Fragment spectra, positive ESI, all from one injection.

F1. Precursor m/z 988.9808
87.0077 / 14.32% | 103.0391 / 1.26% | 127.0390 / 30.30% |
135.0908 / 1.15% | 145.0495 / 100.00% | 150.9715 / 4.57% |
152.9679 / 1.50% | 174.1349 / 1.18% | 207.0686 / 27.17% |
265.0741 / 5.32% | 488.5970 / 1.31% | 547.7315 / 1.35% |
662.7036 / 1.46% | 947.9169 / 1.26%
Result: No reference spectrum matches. Formula: undetermined. By mass alone: 145.0495 C6H9O4+, 127.0390 C6H7O3+, 87.0077 C3H3O3+. tR 8.5 min.

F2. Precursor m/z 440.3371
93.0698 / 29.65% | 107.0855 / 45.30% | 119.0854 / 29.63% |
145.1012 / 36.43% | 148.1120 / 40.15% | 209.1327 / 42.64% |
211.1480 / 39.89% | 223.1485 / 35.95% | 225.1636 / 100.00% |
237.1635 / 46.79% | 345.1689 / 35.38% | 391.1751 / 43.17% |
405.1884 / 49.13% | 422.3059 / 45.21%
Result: Ion C25H46NO5+, likely [M+H]+ of C25H45NO5; structure open. A better scan would help confirm this. tR 8.1 min.
Peaks:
  237.1635 C18H21+
  225.1636 C17H21+
  223.1485 C17H19+
  211.1480 C16H19+
  209.1327 C16H17+
  148.1120 C10H14N+
  145.1012 C11H13+
  119.0854 C9H11+
  107.0855 C8H11+
  93.0698 C7H9+

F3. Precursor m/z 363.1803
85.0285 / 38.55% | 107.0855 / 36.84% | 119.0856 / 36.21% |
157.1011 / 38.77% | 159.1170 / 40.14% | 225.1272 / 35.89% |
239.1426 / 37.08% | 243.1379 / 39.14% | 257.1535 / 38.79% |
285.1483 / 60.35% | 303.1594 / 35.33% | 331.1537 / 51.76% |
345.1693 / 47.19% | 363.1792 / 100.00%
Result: Ion formula C20H27O6+; adduct and structure open. A better scan would help confirm this. tR 8.3 min.
Peaks:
  363.1792 C20H27O6+ (precursor)
  345.1693 C20H25O5+ (loss of H2O)
  331.1537 C19H23O5+ (loss of CH4O)
  303.1594 C18H23O4+ (loss of C2H4O2)
  285.1483 C18H21O3+ (loss of C2H6O3)
  257.1535 C17H21O2+
  243.1379 C16H19O2+
  239.1426 C17H19O+
  225.1272 C16H17O+
  159.1170 C12H15+
  157.1011 C12H13+
  119.0856 C9H11+
  107.0855 C8H11+
  85.0285 C4H5O2+

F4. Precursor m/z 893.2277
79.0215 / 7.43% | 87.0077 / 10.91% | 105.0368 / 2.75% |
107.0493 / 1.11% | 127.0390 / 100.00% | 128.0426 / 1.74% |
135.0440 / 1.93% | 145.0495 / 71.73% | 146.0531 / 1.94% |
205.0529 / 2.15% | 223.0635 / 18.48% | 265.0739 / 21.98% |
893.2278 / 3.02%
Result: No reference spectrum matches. Formula: undetermined. By mass alone: 145.0495 C6H9O4+, 127.0390 C6H7O3+, 87.0077 C3H3O3+. tR 8.4 min.

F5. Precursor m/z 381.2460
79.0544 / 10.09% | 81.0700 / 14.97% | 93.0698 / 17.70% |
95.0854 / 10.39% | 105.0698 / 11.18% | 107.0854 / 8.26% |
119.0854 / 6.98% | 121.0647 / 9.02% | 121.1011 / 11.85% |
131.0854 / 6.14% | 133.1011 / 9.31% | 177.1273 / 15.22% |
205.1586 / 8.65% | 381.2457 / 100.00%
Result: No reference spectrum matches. Tentative formulas, best first: C22H37O3S+ (100% of fragment height). If C22H37O3S+: peaks explained: 205.1586 C14H21O+, 177.1273 C12H17O+, 131.0854 C10H11+, 121.1011 C9H13+, 121.0647 C8H9O+, 119.0854 C9H11+, 107.0854 C8H11+, 105.0698 C8H9+, 95.0854 C7H11+, 93.0698 C7H9+, 81.0700 C6H9+, 79.0544 C6H7+. tR 8.2 min.

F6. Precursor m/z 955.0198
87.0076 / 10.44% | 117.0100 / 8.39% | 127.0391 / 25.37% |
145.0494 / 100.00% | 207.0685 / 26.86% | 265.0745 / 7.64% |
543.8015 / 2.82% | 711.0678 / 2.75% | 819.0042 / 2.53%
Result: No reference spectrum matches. Formula: undetermined. By mass alone: 127.0391 C6H7O3+, 87.0076 C3H3O3+. tR 8.1 min.

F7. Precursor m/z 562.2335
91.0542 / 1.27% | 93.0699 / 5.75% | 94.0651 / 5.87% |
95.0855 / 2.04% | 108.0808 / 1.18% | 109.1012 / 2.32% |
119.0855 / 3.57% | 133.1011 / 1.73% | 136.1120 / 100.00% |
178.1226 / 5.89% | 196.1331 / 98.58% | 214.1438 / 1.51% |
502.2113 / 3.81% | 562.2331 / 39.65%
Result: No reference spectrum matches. Tentative formulas, best first: C21H40NO16+ (100% of fragment height); C34H32N3O5+ (100% of fragment height). If C21H40NO16+: fragments: 196.1331 C11H18NO2+, 178.1226 C11H16NO+, 136.1120 C9H14N+, 94.0651 C6H8N+, 93.0699 C7H9+. tR 8.2 min.

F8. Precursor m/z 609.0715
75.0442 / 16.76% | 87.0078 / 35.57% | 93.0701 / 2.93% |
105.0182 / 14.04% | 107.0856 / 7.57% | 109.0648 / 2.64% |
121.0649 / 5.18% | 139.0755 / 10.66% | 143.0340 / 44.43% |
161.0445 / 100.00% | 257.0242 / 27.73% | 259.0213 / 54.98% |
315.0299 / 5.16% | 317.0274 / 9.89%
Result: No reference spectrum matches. Tentative formulas, best first: C17H27N2O18P2+ (98% of fragment height). By mass alone: 161.0445 C6H9O5+, 143.0340 C6H7O4+, 121.0649 C8H9O+, 107.0856 C8H11+, 105.0182 C3H5O4+, 87.0078 C3H3O3+, 75.0442 C3H7O2+. tR 8.3 min.

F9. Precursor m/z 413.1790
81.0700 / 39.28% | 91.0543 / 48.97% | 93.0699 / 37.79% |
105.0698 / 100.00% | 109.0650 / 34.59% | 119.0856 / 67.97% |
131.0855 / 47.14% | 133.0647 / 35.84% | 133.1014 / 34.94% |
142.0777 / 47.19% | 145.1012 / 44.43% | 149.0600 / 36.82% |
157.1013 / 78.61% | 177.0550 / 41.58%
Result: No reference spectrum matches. Tentative formulas, best first: C20H29O9+ (100% of fragment height). By mass alone: 157.1013 C12H13+, 145.1012 C11H13+, 131.0855 C10H11+, 119.0856 C9H11+, 109.0650 C7H9O+, 105.0698 C8H9+, 93.0699 C7H9+, 91.0543 C7H7+, 81.0700 C6H9+. Commonly read as 91.0543 (benzyl or tropylium), though other structures fit. tR 8.0 min.

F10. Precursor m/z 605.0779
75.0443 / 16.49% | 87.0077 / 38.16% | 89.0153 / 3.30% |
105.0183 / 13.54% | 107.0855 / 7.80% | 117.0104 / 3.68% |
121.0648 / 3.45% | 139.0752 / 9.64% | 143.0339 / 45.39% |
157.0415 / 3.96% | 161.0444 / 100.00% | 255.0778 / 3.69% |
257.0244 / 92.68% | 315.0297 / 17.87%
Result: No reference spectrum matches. Tentative formulas, best first: C18H27N2O17P2+ (98% of fragment height). The first would be C18H26N2O17P2 as [M+H]+. If C18H27N2O17P2+: assigned ions: 161.0444 C6H9O5+, 143.0339 C6H7O4+, 139.0752 C8H11O2+, 107.0855 C8H11+, 105.0183 C3H5O4+, 87.0077 C3H3O3+, 75.0443 C3H7O2+. tR 8.3 min.

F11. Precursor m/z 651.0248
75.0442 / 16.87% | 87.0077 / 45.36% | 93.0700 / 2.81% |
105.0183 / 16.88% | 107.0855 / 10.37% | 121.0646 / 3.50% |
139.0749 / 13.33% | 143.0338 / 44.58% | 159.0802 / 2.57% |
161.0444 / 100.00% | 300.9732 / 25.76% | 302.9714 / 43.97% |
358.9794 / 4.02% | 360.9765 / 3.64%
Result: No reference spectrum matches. Formula: undetermined. By mass alone: 107.0855 C8H11+, 105.0183 C3H5O4+, 87.0077 C3H3O3+, 75.0442 C3H7O2+. tR 8.4 min.

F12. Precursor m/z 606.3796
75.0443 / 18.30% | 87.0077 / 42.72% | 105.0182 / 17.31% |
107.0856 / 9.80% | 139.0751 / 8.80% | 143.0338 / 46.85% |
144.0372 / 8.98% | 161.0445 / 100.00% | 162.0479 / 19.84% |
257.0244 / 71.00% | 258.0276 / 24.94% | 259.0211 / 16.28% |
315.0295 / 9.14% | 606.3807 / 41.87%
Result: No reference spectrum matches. Formula: undetermined. By mass alone: 161.0445 C6H9O5+, 107.0856 C8H11+, 105.0182 C3H5O4+, 87.0077 C3H3O3+, 75.0443 C3H7O2+. tR 8.3 min.

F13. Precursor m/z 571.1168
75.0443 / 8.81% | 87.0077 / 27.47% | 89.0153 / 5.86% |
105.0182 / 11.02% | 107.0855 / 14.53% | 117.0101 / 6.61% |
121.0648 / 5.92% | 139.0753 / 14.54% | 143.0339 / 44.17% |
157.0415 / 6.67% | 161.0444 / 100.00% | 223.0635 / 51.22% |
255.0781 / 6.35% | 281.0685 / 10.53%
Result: Reads as siloxane background ion. A better scan would help confirm this. tR 7.9 min.

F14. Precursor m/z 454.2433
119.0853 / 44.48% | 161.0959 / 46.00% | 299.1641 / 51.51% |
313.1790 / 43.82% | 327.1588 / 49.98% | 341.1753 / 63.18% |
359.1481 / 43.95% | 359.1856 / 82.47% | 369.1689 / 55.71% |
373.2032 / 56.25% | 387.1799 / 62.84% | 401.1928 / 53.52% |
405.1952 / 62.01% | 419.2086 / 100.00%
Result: Ion C23H36NO8+, likely [M+NH4]+ of C23H32O8; structure open. Class: Prenol lipids. tR 8.1 min.
Peaks:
  387.1799 C22H27O6+ (loss of CH9NO2)
  369.1689 C22H25O5+ (loss of CH11NO3)
  359.1856 C21H27O5+ (loss of C2H9NO3)
  359.1481 C20H23O6+ (loss of C3H13NO2)
  341.1753 C21H25O4+
  327.1588 C20H23O4+
  313.1790 C20H25O3+
  161.0959 C11H13O+
  119.0853 C9H11+

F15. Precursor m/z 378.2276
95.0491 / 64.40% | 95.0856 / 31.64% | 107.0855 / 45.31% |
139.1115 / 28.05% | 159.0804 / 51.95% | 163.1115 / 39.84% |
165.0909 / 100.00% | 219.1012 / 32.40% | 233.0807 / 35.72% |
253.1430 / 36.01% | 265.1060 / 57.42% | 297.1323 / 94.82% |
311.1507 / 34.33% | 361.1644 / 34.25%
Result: Ion C21H32NO5+, likely [M+NH4]+ of C21H28O5; structure open. tR 8.2 min.
Ranked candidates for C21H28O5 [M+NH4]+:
  Roxibolone, CC12C=C(C(=O)O)C(=O)C=C1CCC1C2C(O)CC2(C)C1CCC2(C)O (12%)
  other (88%)
Peaks:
  265.1060 C14H17O5+
  253.1430 C14H21O4+
  233.0807 C13H13O4+
  219.1012 C13H15O3+
  165.0909 C10H13O2+
  163.1115 C11H15O+
  159.0804 C11H11O+
  139.1115 C9H15O+
  107.0855 C8H11+
  95.0856 C7H11+
  95.0491 C6H7O+

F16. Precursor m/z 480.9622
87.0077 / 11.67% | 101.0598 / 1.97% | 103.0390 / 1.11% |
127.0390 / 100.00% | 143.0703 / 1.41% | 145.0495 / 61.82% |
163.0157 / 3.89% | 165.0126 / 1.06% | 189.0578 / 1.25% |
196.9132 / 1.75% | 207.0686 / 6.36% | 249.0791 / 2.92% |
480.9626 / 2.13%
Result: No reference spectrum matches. Formula: undetermined. By mass alone: 145.0495 C6H9O4+, 127.0390 C6H7O3+, 87.0077 C3H3O3+. tR 8.3 min.

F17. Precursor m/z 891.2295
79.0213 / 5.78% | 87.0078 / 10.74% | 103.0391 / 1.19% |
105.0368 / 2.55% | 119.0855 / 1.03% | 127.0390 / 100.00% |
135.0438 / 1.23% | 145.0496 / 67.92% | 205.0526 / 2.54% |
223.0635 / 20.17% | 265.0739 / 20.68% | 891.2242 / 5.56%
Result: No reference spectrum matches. Formula: undetermined. By mass alone: 145.0496 C6H9O4+, 127.0390 C6H7O3+, 87.0078 C3H3O3+. tR 8.4 min.

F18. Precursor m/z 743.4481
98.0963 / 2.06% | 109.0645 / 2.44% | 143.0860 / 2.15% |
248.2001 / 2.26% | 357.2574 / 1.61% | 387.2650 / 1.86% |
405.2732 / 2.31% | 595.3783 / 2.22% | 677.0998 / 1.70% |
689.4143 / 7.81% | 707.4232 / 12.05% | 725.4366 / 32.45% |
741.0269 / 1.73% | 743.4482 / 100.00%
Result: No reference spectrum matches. Formula: undetermined. Neutral losses: H2O to 725.4366, 3 H2O to 689.4143. By mass alone: 143.0860 C11H11+, 98.0963 C6H12N+. tR 8.3 min.

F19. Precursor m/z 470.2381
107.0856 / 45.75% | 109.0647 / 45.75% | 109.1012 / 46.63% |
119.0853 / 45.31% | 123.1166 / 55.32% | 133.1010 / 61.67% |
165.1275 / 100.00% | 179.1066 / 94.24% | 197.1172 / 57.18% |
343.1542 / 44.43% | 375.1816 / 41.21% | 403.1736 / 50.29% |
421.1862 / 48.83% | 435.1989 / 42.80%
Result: Ion formula probably C23H36NO9+. tR 8.1 min.
Peaks:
  421.1862 C22H29O8+ (loss of CH7NO)
  403.1736 C22H27O7+ (loss of CH9NO2)
  375.1816 C21H27O6+ (loss of C2H9NO3)
  343.1542 C20H23O5+
  197.1172 C11H17O3+
  179.1066 C11H15O2+
  165.1275 C11H17O+
  123.1166 C9H15+
  119.0853 C9H11+
  109.1012 C8H13+
  109.0647 C7H9O+
  107.0856 C8H11+

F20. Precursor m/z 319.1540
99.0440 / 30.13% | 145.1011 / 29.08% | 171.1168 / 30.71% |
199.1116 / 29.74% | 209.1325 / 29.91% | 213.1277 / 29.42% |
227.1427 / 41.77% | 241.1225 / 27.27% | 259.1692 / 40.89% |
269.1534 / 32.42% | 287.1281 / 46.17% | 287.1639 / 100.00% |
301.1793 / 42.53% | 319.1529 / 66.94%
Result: Ion formula C18H23O5+; adduct and structure open. tR 8.4 min.
Peaks:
  319.1529 C18H23O5+ (precursor)
  287.1281 C17H19O4+ (loss of CH4O)
  241.1225 C16H17O2+ (loss of C2H6O3)
  227.1427 C16H19O+ (loss of C2H4O4)
  213.1277 C15H17O+
  209.1325 C16H17+
  199.1116 C14H15O+
  171.1168 C13H15+
  145.1011 C11H13+
  99.0440 C5H7O2+

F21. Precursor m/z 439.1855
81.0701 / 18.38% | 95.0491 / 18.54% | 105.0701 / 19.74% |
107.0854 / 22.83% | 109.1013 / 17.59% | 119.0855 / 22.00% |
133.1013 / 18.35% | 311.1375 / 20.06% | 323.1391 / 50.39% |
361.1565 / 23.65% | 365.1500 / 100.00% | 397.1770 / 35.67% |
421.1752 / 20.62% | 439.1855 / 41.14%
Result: Ion C24H27N2O6+, likely [M+H]+ of C24H26N2O6; structure open. tR 8.5 min.
Peaks:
  439.1855 C24H27N2O6+ (precursor)
  421.1752 C24H25N2O5+ (loss of H2O)
  397.1770 C22H25N2O5+ (loss of C2H2O)
  365.1500 C21H21N2O4+ (loss of C3H6O2)
  323.1391 C19H19N2O3+
  311.1375 C15H21NO6+•
  119.0855 C9H11+
  109.1013 C8H13+
  107.0854 C8H11+
  105.0701 C8H9+
  95.0491 C6H7O+
  81.0701 C6H9+

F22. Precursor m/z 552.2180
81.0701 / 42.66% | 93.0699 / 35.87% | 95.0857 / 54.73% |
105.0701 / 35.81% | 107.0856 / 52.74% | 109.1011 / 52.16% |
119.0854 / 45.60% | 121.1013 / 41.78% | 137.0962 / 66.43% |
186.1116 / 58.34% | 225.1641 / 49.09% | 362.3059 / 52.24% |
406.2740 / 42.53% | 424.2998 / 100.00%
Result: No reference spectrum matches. Formula: undetermined. By mass alone: 137.0962 C9H13O+, 121.1013 C9H13+, 119.0854 C9H11+, 109.1011 C8H13+, 107.0856 C8H11+, 105.0701 C8H9+, 95.0857 C7H11+, 93.0699 C7H9+, 81.0701 C6H9+. tR 8.1 min.

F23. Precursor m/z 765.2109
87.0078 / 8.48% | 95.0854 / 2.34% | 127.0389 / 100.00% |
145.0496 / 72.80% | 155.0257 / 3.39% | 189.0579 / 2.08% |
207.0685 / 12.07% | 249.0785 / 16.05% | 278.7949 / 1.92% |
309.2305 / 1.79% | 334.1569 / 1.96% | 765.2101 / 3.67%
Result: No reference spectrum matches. Formula: undetermined. By mass alone: 145.0496 C6H9O4+, 127.0389 C6H7O3+, 87.0078 C3H3O3+. tR 8.1 min.

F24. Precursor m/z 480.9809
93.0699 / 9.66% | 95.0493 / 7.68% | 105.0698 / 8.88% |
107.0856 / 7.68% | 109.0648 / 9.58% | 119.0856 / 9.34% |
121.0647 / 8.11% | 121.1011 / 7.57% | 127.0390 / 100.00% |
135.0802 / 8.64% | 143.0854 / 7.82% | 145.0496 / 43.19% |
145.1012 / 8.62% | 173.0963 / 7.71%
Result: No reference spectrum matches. Formula: undetermined. By mass alone: 145.1012 C11H13+, 145.0496 C6H9O4+, 143.0854 C11H11+, 135.0802 C9H11O+, 127.0390 C6H7O3+, 121.1011 C9H13+, 121.0647 C8H9O+, 119.0856 C9H11+, 109.0648 C7H9O+, 107.0856 C8H11+, 105.0698 C8H9+, 95.0493 C6H7O+, 93.0699 C7H9+. tR 8.0 min.

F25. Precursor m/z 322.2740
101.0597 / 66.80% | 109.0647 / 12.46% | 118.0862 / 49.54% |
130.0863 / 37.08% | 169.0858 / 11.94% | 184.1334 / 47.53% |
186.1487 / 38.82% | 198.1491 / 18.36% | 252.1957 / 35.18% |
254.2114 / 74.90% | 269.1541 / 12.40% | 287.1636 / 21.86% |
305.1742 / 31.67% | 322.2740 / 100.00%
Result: Ion C20H36NO2+, likely [M+H]+ of C20H35NO2; structure open. tR 8.0 min.
Peaks:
  322.2740 C20H36NO2+ (precursor)
  254.2114 C15H28NO2+ (loss of C5H8)
  252.1957 C15H26NO2+ (loss of C5H10)
  198.1491 C11H20NO2+
  186.1487 C10H20NO2+
  184.1334 C10H18NO2+
  130.0863 C6H12NO2+
  118.0862 C5H12NO2+
  109.0647 C7H9O+
  101.0597 C5H9O2+

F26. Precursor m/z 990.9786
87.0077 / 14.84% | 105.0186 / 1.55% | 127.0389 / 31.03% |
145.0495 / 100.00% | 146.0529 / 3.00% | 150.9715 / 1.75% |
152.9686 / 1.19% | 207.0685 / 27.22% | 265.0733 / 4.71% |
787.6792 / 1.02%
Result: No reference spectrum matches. Formula: undetermined. By mass alone: 145.0495 C6H9O4+, 127.0389 C6H7O3+, 87.0077 C3H3O3+. tR 8.5 min.

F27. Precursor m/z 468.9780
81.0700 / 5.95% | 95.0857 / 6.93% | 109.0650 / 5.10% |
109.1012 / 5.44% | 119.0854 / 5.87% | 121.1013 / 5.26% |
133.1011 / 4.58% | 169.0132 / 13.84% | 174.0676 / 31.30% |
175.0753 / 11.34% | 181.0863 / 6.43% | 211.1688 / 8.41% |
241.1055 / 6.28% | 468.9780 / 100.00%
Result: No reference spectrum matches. Formula: undetermined. By mass alone: 121.1013 C9H13+, 119.0854 C9H11+, 109.1012 C8H13+, 109.0650 C7H9O+, 95.0857 C7H11+, 81.0700 C6H9+. tR 8.2 min.

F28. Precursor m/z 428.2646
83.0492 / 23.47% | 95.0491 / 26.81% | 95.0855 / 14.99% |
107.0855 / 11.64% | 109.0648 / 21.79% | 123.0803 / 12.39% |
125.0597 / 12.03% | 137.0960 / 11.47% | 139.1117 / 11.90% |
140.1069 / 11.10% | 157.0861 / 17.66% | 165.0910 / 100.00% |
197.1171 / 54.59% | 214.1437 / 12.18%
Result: Ion C22H38NO7+, likely [M+H]+ of C22H37NO7; structure open. tR 8.5 min.
Peaks:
  214.1437 C11H20NO3+
  197.1171 C11H17O3+
  165.0910 C10H13O2+
  157.0861 C8H13O3+
  140.1069 C8H14NO+
  139.1117 C9H15O+
  137.0960 C9H13O+
  125.0597 C7H9O2+
  123.0803 C8H11O+
  109.0648 C7H9O+
  107.0855 C8H11+
  95.0855 C7H11+
  95.0491 C6H7O+
  83.0492 C5H7O+

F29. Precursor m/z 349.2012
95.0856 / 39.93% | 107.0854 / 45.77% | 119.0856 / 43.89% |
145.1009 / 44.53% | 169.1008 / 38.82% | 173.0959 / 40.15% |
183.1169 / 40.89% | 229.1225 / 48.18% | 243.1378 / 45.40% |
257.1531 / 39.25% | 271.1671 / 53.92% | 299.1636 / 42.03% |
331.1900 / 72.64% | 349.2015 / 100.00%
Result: Ion C20H29O5+, likely [M+H]+ of C20H28O5; structure open. tR 8.5 min.
Peaks:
  349.2015 C20H29O5+ (precursor)
  331.1900 C20H27O4+ (loss of H2O)
  299.1636 C19H23O3+ (loss of CH6O2)
  257.1531 C17H21O2+ (loss of C3H8O3)
  243.1378 C16H19O2+
  229.1225 C15H17O2+
  183.1169 C14H15+
  173.0959 C12H13O+
  169.1008 C13H13+
  145.1009 C11H13+
  119.0856 C9H11+
  107.0854 C8H11+
  95.0856 C7H11+

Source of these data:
Source given for the study: environmental samples
Mass spectrometer: Q Exactive
Sample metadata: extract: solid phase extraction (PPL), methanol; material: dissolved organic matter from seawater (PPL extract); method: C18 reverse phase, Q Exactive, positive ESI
Study: Lab ETNP 2017 and 2018
